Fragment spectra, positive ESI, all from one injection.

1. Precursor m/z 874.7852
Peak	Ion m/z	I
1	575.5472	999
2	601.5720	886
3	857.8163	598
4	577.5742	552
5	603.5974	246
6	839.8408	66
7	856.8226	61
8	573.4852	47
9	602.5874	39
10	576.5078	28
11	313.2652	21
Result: The ion is C55H104NO6+. A better scan would help confirm this. tR 75.4 min.

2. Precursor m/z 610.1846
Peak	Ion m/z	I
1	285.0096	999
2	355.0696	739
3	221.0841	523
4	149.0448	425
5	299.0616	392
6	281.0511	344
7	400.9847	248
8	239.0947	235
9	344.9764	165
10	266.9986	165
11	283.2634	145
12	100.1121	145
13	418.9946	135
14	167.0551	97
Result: Low-mass fragments fit 149.0448 C5H9O5+, 100.1121 C6H14N+. tR 76.9 min.

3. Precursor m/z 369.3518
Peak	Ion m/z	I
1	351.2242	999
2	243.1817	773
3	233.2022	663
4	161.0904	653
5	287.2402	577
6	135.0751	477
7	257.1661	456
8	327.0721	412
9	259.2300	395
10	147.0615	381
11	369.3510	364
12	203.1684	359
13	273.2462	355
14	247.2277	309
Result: The ion is C27H45+. A better scan would help confirm this. Some main peaks are unassigned, so the spectrum may be mixed. tR 75.5 min.

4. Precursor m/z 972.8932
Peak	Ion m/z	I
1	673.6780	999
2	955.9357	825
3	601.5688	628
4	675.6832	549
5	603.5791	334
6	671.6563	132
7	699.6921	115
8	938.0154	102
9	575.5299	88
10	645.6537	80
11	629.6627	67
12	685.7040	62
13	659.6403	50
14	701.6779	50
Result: Best ion formula, uncertain: C62H118NO6+. tR 72.8 min.

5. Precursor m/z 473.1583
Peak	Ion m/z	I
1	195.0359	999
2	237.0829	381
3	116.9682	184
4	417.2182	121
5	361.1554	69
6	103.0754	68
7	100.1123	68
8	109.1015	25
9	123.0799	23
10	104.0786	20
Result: Low-mass fragments fit 103.0754 C5H11O2+, 100.1123 C6H14N+. tR 76.5 min.

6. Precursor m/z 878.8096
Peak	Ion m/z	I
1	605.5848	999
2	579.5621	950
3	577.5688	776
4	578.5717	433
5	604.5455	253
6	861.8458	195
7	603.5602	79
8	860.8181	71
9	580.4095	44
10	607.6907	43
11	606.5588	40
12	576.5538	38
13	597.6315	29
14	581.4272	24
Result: Best ion formula, uncertain: C55H106NO6+. The selected precursor is its M+2 isotope peak. tR 75.9 min.

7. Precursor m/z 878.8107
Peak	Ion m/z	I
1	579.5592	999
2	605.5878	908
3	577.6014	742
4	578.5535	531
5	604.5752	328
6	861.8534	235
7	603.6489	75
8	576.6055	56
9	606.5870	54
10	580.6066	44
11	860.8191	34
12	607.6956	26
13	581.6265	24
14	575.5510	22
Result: Best ion formula, uncertain: C55H106NO6+. The selected precursor is its M+2 isotope peak. tR 73.7 min.

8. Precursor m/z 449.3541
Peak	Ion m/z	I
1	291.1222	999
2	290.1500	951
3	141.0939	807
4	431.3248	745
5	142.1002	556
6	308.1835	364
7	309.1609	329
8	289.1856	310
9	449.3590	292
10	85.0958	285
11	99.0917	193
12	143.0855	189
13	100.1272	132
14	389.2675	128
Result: Low-mass fragments fit 143.0855 C11H11+, 99.0917 C5H11N2+. tR 76.3 min.

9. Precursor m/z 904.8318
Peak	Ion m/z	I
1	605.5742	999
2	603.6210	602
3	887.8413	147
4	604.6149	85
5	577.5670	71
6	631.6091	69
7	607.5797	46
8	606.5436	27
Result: Best ion formula, uncertain: C57H110NO6+. tR 72.5 min.

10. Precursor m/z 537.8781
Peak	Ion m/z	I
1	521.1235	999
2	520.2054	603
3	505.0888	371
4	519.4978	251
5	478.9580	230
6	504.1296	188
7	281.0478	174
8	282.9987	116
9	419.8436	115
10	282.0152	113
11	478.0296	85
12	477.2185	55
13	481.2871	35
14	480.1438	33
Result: Reads as inorganic or metal-containing ion. A better scan would help confirm this. tR 77.4 min.

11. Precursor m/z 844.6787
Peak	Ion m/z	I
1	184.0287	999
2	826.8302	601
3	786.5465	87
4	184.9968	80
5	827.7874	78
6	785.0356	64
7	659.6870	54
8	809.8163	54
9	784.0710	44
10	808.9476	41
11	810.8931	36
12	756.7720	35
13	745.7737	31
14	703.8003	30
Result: Best ion formula, uncertain: C48H95NO8P+. tR 78.2 min.
Peak assignments: 184.0287 C8H9O3P+•

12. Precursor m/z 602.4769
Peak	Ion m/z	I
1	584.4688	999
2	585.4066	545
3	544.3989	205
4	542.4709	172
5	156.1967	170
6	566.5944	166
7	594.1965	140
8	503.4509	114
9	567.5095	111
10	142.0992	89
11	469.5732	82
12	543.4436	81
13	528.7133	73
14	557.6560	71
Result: Best ion formula, uncertain: C37H64NO5+. tR 77.3 min.
Peak assignments: 503.4509 C36H57N+•; 542.4709 C36H62O3+•; 544.3989 C33H54NO5+ (C4H10 lost); 584.4688 C37H62NO4+ (H2O lost)

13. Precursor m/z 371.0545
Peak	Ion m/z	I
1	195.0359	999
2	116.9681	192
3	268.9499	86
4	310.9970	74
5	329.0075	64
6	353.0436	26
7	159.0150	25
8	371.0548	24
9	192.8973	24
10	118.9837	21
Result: Reads as metal adduct ion. tR 74.2 min.

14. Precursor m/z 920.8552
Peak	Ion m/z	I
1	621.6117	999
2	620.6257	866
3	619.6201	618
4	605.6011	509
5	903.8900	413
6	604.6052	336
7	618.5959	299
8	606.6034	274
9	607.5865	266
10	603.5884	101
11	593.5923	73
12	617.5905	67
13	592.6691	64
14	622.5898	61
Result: Best ion formula, uncertain: C58H112NO6+. The selected precursor is its M+2 isotope peak. tR 72.0 min.

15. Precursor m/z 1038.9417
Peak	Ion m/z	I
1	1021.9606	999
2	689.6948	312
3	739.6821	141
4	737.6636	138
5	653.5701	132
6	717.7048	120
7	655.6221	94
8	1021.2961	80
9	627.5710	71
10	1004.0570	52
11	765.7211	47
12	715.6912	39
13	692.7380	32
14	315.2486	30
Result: Best ion formula, uncertain: C67H124NO6+. Some main peaks are unassigned, so the spectrum may be mixed. tR 73.3 min.

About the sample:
Organism: Mus musculus
Acquired on: LTQ Orbitrap Velos Pro
Sample: time: 4 days; method: lipidomics LC-MS/MS positive mode, LTQ Orbitrap Velos Pro; material: lung
Title: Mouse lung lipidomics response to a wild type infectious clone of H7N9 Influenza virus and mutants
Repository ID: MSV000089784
